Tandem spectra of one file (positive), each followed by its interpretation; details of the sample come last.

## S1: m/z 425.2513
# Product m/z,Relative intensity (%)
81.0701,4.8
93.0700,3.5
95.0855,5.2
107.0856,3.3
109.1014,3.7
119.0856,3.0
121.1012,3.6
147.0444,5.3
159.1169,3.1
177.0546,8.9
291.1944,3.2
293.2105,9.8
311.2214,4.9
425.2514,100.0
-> Precursor loses C5H8O4 to 293.2105. Fragments with one fitting formula: 159.1169 C12H15+, 119.0856 C9H11+, 109.1014 C8H13+, 107.0856 C8H11+, 95.0855 C7H11+, 93.0700 C7H9+, 81.0701 C6H9+. No confident formula. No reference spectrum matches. Elutes at 3.6 min.

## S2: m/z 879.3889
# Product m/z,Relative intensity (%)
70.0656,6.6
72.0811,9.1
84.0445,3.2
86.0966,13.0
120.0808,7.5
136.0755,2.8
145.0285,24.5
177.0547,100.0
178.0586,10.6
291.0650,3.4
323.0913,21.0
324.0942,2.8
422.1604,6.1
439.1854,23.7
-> Fragments with one fitting formula: 120.0808 C8H10N+, 86.0966 C5H12N+, 72.0811 C4H10N+, 70.0656 C4H8N+. No confident formula. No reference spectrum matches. Elutes at 3.6 min.

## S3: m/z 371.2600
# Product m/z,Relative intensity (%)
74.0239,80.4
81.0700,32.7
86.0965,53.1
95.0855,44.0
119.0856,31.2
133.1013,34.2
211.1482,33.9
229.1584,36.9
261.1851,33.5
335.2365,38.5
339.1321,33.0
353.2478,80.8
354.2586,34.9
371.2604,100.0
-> Fragments with one fitting formula: 133.1013 C10H13+, 119.0856 C9H11+, 95.0855 C7H11+, 86.0965 C5H12N+, 81.0700 C6H9+, 74.0239 C2H4NO2+. Possible markers: 86.0965 (leucine or isoleucine immonium). No confident formula. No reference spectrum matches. Elutes at 3.6 min.

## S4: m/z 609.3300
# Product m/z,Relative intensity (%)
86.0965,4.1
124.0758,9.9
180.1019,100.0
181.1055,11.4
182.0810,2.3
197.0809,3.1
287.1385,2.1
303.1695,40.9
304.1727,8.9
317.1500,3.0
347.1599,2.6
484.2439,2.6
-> Tentative composition C33H45N4O7+. (p = 0.52). Elutes at 3.6 min.
Peak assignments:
- 86.0965 C5H12N+
- 124.0758 C7H10NO+
- 180.1019 C10H14NO2+
- 303.1695 C17H23N2O3+

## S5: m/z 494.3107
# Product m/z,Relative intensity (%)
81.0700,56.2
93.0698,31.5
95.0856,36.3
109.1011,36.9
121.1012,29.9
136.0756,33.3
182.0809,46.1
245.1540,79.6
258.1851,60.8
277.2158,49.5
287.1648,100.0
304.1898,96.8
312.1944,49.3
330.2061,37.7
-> C27H44NO7+; most likely C27H43NO7 as [M+H]+. No structure assigned. This scan alone may not settle the call. (p = 0.82). Elutes at 3.6 min.
Peak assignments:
- 81.0700 C6H9+
- 93.0698 C7H9+
- 95.0856 C7H11+
- 109.1011 C8H13+
- 136.0756 C8H10NO+
- 182.0809 C9H12NO3+
- 245.1540 C16H21O2+
- 258.1851 C17H24NO+
- 277.2158 C18H29O2+
- 287.1648 C18H23O3+
- 304.1898 C18H26NO3+
- 330.2061 C20H28NO3+

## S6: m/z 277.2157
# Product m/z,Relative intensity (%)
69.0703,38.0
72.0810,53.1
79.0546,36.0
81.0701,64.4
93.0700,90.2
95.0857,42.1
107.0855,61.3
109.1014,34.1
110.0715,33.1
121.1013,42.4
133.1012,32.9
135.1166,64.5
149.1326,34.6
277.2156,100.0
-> Fragments with one fitting formula: 149.1326 C11H17+, 135.1166 C10H15+, 133.1012 C10H13+, 109.1014 C8H13+, 107.0855 C8H11+, 95.0857 C7H11+, 93.0700 C7H9+, 81.0701 C6H9+, 79.0546 C6H7+, 72.0810 C4H10N+, 69.0703 C5H9+. No confident formula. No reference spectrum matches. Elutes at 3.6 min.

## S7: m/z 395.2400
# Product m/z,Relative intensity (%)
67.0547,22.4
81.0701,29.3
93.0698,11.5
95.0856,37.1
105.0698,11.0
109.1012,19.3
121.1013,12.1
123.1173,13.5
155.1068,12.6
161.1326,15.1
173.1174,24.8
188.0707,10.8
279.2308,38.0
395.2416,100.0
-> Fragments with one fitting formula: 161.1326 C12H17+, 123.1173 C9H15+, 109.1012 C8H13+, 105.0698 C8H9+, 95.0856 C7H11+, 93.0698 C7H9+, 81.0701 C6H9+, 67.0547 C5H7+. No confident formula. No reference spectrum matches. Elutes at 3.6 min.

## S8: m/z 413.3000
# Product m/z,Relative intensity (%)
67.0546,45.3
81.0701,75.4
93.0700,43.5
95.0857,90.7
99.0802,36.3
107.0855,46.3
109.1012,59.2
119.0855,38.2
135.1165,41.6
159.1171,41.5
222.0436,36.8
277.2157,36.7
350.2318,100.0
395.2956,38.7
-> Fragments with one fitting formula: 159.1171 C12H15+, 135.1165 C10H15+, 119.0855 C9H11+, 109.1012 C8H13+, 107.0855 C8H11+, 95.0857 C7H11+, 93.0700 C7H9+, 81.0701 C6H9+, 67.0546 C5H7+. Formula candidates: C22H41N2O5+, score 0.45. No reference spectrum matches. Elutes at 3.6 min.

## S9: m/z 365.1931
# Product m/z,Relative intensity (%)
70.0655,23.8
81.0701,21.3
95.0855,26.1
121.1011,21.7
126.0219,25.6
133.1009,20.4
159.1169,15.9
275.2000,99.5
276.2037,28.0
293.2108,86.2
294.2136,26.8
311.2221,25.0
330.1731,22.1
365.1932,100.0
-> Fragments with one fitting formula: 159.1169 C12H15+, 133.1009 C10H13+, 95.0855 C7H11+, 81.0701 C6H9+, 70.0655 C4H8N+. Possible markers: 70.0655 (proline immonium). No confident formula. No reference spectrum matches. Elutes at 3.6 min.

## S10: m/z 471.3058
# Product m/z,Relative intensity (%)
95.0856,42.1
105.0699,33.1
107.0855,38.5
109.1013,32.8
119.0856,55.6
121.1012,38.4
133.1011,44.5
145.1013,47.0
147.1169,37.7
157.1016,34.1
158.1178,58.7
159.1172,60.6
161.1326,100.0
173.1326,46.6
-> C29H43O5+; most likely C29H42O5 as [M+H]+. No structure assigned. (p = 0.85). Elutes at 3.6 min.
Peak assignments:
- 95.0856 C7H11+
- 105.0699 C8H9+
- 107.0855 C8H11+
- 109.1013 C8H13+
- 119.0856 C9H11+
- 133.1011 C10H13+
- 145.1013 C11H13+
- 147.1169 C11H15+
- 157.1016 C12H13+
- 159.1172 C12H15+
- 161.1326 C12H17+
- 173.1326 C13H17+

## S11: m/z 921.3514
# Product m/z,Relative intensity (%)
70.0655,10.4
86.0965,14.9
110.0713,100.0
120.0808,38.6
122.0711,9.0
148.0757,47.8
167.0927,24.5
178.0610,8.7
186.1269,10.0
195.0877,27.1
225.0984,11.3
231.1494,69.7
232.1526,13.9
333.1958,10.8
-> Tentative composition C42H53N10O12S+. Likely class: Carboxylic acids and derivatives. (p = 0.78). Elutes at 3.7 min.
Peak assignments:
- 70.0655 C4H8N+
- 86.0965 C5H12N+
- 110.0713 C5H8N3+
- 120.0808 C8H10N+
- 122.0711 C6H8N3+
- 148.0757 C9H10NO+
- 186.1269 C13H16N+
- 231.1494 C14H19N2O+

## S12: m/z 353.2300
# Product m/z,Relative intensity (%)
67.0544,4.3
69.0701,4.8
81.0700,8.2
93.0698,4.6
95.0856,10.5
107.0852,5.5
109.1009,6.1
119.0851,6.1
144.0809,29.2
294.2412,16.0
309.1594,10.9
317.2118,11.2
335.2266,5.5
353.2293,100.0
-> Fragments with one fitting formula: 144.0809 C10H10N+, 109.1009 C8H13+, 95.0856 C7H11+, 93.0698 C7H9+, 81.0700 C6H9+, 69.0701 C5H9+, 67.0544 C5H7+. No confident formula. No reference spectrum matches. Elutes at 3.7 min.

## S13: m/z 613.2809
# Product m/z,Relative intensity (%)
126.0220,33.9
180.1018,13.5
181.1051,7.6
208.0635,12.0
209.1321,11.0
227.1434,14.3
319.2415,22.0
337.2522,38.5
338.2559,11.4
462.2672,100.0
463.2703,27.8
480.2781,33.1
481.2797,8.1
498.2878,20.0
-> [M+NH4]+ of C26H45NO10S2; a weak lead is 3-Sulfocholyltaurine, CC(CCC(=O)NCCS(=O)(=O)O)C1CCC2C3C(O)CC4CC(OS(=O)(=O)O)CCC4(C)C3CC(O)C12C or something close to it. Likely class: Steroids and steroid derivatives. (p = 0.52). Elutes at 3.7 min.
Peak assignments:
- 126.0220 C2H8NO3S+
- 180.1018 C10H14NO2+
- 181.1051 C11H17S+
- 208.0635 C7H14NO4S+
- 227.1434 C16H19O+
Chance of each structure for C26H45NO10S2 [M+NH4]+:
- 3-Sulfocholyltaurine, CC(CCC(=O)NCCS(=O)(=O)O)C1CCC2C3C(O)CC4CC(OS(=O)(=O)O)CCC4(C)C3CC(O)C12C, p=28%
- CC(CCC(=O)NCCS(=O)(=O)O)C1CCC2C3C(OS(=O)(=O)O)CC4CC(O)CCC4(C)C3CC(O)C12C, p=14%
- CC(CCC(=O)NCCS(=O)(=O)O)C1CCC2C3C(O)CC4CC(O)CCC4(C)C3CC(OS(=O)(=O)O)C12C (in silico), p=3%
- other, p=55%

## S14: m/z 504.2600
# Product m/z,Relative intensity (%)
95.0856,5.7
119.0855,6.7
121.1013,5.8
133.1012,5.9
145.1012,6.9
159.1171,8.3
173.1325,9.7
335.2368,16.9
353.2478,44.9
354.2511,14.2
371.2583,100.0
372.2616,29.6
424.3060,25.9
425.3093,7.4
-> Tentative composition C24H42NO8S+. Elutes at 3.7 min.

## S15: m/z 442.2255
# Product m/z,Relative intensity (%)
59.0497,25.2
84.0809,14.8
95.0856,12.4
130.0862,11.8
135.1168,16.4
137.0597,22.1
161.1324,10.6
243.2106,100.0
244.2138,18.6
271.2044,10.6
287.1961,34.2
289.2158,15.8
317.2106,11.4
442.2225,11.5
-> Tentative composition C22H36NO6S+. (p = 0.65). Elutes at 3.7 min.
Peak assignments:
- 59.0497 C3H7O+
- 84.0809 C5H10N+
- 95.0856 C7H11+
- 130.0862 C6H12NO2+
- 135.1168 C10H15+
- 137.0597 C8H9O2+
- 161.1324 C12H17+
- 243.2106 C18H27+
- 271.2044 C19H27O+
- 289.2158 C19H29O2+
- 317.2106 C20H29O3+
- 442.2225 C22H36NO6S+ precursor

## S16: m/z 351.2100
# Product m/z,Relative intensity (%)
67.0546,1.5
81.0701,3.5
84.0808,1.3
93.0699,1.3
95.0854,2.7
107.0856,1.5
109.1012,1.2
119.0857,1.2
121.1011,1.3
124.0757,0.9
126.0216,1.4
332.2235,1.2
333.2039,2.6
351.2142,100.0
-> Fragments with one fitting formula: 119.0857 C9H11+, 109.1012 C8H13+, 107.0856 C8H11+, 95.0854 C7H11+, 93.0699 C7H9+, 84.0808 C5H10N+, 81.0701 C6H9+, 67.0546 C5H7+. Possible markers: 84.0808 (lysine or pipecolate immonium). No confident formula. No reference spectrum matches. Elutes at 3.7 min.

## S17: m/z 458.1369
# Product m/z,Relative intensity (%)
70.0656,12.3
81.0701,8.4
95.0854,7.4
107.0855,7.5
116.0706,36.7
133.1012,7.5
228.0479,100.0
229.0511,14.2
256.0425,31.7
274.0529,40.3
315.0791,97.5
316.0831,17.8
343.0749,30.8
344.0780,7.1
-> Fragments with one fitting formula: 133.1012 C10H13+, 116.0706 C5H10NO2+, 107.0855 C8H11+, 95.0854 C7H11+, 81.0701 C6H9+, 70.0656 C4H8N+. Formula candidates: C22H24N3O6S+, score 0.18. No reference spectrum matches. Elutes at 3.7 min.

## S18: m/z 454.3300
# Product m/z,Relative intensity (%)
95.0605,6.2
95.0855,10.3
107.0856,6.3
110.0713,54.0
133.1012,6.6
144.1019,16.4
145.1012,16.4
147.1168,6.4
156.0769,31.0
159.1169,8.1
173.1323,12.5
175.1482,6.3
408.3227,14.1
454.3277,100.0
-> Precursor loses CH2O2 to 408.3227. Fragments with one fitting formula: 173.1323 C13H17+, 159.1169 C12H15+, 147.1168 C11H15+, 145.1012 C11H13+, 133.1012 C10H13+, 107.0856 C8H11+, 95.0855 C7H11+, 95.0605 C5H7N2+. Formula candidates: C24H44N3O5+, score 0.37; C22H49NO6P+, score 0.12. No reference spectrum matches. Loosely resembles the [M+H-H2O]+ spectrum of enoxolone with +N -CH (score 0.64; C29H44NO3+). Elutes at 3.7 min.

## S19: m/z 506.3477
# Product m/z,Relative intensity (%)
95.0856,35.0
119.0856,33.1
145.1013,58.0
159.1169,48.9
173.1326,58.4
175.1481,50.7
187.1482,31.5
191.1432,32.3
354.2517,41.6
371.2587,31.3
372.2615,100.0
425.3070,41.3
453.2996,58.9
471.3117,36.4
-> Tentative composition C29H48NO6+. This ion alone may not settle the call. (p = 0.64). Elutes at 3.7 min.
Peak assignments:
- 95.0856 C7H11+
- 119.0856 C9H11+
- 145.1013 C11H13+
- 159.1169 C12H15+
- 173.1326 C13H17+
- 175.1481 C13H19+
- 187.1482 C14H19+
- 191.1432 C13H19O+
- 371.2587 C24H35O3+
- 425.3070 C28H41O3+ loss of CH7NO3
- 453.2996 C29H41O4+ loss of 2 H2O + NH3
- 471.3117 C29H43O5+ loss of H2O + NH3

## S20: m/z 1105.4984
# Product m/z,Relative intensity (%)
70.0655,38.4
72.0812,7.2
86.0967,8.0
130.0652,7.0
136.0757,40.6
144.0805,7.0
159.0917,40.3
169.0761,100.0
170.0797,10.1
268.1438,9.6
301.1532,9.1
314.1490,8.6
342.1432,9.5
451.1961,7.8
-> Fragments with one fitting formula: 144.0805 C10H10N+, 130.0652 C9H8N+, 86.0967 C5H12N+, 72.0812 C4H10N+, 70.0655 C4H8N+. Possible markers: 70.0655 (proline immonium). No confident formula. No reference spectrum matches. Elutes at 3.7 min.

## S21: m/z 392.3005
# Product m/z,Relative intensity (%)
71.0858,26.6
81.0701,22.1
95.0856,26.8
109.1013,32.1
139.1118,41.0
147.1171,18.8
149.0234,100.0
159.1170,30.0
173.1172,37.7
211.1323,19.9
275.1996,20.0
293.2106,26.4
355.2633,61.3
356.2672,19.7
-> Fragments with one fitting formula: 159.1170 C12H15+, 147.1171 C11H15+, 109.1013 C8H13+, 95.0856 C7H11+, 81.0701 C6H9+, 71.0858 C5H11+. No confident formula. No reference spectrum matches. Elutes at 3.7 min.

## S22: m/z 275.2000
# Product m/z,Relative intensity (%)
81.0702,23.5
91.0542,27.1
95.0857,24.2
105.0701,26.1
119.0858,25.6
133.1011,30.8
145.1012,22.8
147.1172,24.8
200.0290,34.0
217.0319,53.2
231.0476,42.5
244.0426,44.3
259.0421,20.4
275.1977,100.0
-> Fragments with one fitting formula: 147.1172 C11H15+, 145.1012 C11H13+, 133.1011 C10H13+, 119.0858 C9H11+, 105.0701 C8H9+, 95.0857 C7H11+, 91.0542 C7H7+, 81.0702 C6H9+. Possible markers: 91.0542 (benzyl or tropylium). No confident formula. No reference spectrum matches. Elutes at 3.7 min.

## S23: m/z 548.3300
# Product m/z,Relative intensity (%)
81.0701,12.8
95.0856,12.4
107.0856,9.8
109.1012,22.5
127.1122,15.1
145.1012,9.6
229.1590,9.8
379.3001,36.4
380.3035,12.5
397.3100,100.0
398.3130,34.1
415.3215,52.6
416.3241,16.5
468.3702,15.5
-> Tentative composition C27H50NO8S+. (p = 0.64). Elutes at 3.7 min.
Peak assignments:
- 81.0701 C6H9+
- 95.0856 C7H11+
- 107.0856 C8H11+
- 109.1012 C8H13+
- 127.1122 C8H15O+
- 145.1012 C11H13+
- 229.1590 C16H21O+
- 379.3001 C24H43OS+
- 415.3215 C24H47O3S+
- 468.3702 C27H50NO5+ loss of SO3

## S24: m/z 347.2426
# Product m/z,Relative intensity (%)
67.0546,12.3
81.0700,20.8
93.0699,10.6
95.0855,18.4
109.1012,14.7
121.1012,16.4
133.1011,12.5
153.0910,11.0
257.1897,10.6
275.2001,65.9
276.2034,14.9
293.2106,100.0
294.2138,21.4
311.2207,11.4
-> C18H35O6+; most likely C18H34O6 as [M+H]+. No structure assigned. Likely class: Fatty Acyls. (p = 1.00). Elutes at 3.7 min.
Peak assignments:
- 67.0546 C5H7+
- 81.0700 C6H9+
- 93.0699 C7H9+
- 95.0855 C7H11+
- 109.1012 C8H13+
- 133.1011 C10H13+
- 153.0910 C9H13O2+
- 257.1897 C18H25O+ loss of H10O5
- 275.2001 C18H27O2+ loss of H8O4
- 293.2106 C18H29O3+ loss of 3 H2O
- 311.2207 C18H31O4+ loss of 2 H2O
Chance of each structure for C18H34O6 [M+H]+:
- Phloionic acid, O=C(O)CCCCCCCC(O)C(O)CCCCCCCC(=O)O, p=30%
- other, p=70%

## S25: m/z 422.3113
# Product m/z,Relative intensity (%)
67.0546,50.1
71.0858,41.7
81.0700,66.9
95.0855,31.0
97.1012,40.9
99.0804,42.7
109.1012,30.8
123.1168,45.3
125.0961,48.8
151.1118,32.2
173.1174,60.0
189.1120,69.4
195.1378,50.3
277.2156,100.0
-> Probably MG 18:1;O3, C21H40O7, as [M+NH4]+. (p = 0.84). Elutes at 3.7 min.
Peak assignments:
- 67.0546 C5H7+
- 71.0858 C5H11+
- 81.0700 C6H9+
- 95.0855 C7H11+
- 97.1012 C7H13+
- 99.0804 C6H11O+
- 109.1012 C8H13+
- 123.1168 C9H15+
- 125.0961 C8H13O+
- 151.1118 C10H15O+
- 173.1174 C9H17O3+
- 189.1120 C9H17O4+
- 195.1378 C12H19O2+
- 277.2156 C18H29O2+

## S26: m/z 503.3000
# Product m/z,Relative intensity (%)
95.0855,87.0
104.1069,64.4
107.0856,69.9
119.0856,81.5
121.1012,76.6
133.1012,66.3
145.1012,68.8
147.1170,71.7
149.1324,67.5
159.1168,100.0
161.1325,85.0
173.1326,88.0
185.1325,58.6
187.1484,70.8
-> Fragments with one fitting formula: 173.1326 C13H17+, 161.1325 C12H17+, 159.1168 C12H15+, 149.1324 C11H17+, 147.1170 C11H15+, 145.1012 C11H13+, 133.1012 C10H13+, 119.0856 C9H11+, 107.0856 C8H11+, 104.1069 C5H14NO+, 95.0855 C7H11+. Possible markers: 104.1069 (choline). No confident formula. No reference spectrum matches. Elutes at 3.8 min.

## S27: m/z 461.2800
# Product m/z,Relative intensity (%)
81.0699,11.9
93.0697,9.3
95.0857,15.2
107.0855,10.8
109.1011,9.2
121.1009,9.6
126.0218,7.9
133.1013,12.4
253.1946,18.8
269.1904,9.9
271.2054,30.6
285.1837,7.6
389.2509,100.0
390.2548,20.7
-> Fragments with one fitting formula: 133.1013 C10H13+, 109.1011 C8H13+, 107.0855 C8H11+, 95.0857 C7H11+, 93.0697 C7H9+, 81.0699 C6H9+. Formula candidates: C29H37N2O3+, score 0.32. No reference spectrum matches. Elutes at 3.8 min.

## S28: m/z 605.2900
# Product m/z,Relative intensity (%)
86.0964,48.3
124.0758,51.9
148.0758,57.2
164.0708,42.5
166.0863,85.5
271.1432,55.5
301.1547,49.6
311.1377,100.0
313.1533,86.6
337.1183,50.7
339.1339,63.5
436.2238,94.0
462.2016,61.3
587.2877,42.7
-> Fragments with one fitting formula: 86.0964 C5H12N+. Possible markers: 86.0964 (leucine or isoleucine immonium). No confident formula. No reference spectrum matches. Elutes at 3.8 min.

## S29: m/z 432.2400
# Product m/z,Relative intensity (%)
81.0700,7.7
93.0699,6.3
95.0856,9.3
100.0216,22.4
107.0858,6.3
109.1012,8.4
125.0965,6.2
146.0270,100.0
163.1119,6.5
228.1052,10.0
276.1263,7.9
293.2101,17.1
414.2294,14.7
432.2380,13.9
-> C21H38NO6S+; most likely C21H37NO6S as [M+H]+. No structure assigned. This scan alone may not settle the call. (p = 0.73). Elutes at 3.8 min.
Peak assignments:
- 81.0700 C6H9+
- 93.0699 C7H9+
- 95.0856 C7H11+
- 100.0216 C4H6NS+
- 107.0858 C8H11+
- 109.1012 C8H13+
- 125.0965 C8H13O+
- 146.0270 C5H8NO2S+
- 163.1119 C11H15O+
- 228.1052 C11H18NO2S+
- 276.1263 C12H22NO4S+
- 293.2101 C18H29O3+
- 414.2294 C21H36NO5S+ loss of H2O
- 432.2380 C21H38NO6S+ precursor

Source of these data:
Sample origin: Mus musculus
Mass spectrometer: Q Exactive
Study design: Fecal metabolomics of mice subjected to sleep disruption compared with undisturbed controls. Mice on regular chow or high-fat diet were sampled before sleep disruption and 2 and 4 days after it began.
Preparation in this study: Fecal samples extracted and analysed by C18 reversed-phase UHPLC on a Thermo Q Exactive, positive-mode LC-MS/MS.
Sample metadata: medium: regular chow diet; strain: C57BL/6N; material: feces; time: day 2 of sleep disruption; treatment: control (no sleep disruption); method: C18 RP UHPLC, Q Exactive, positive mode; latitude and longitude as deposited: 42.06 N, 87.67 W
Title: ONR MouseStudy
Repository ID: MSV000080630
